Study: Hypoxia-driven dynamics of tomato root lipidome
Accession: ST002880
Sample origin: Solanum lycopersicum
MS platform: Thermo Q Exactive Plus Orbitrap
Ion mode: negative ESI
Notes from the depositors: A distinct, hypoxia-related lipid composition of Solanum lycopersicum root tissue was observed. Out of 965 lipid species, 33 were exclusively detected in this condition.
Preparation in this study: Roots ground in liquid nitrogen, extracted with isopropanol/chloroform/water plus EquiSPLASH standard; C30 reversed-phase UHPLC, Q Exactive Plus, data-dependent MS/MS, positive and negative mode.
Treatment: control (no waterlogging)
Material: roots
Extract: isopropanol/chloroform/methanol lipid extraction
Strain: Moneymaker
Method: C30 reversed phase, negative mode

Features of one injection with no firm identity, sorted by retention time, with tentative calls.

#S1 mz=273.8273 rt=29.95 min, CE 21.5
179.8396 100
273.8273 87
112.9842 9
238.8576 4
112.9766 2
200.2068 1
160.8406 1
Reads as inorganic or metal-containing ion. This scan alone may not settle the call. Estimated probability 0.78.

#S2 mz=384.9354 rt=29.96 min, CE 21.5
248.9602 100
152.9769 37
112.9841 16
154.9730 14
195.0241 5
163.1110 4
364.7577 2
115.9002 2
Reads as inorganic or metal-containing ion. Estimated probability 0.80.

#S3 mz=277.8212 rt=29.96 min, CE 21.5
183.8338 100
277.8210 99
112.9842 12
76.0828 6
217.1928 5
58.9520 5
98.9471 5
Reads as inorganic or metal-containing ion. Estimated probability 0.65.
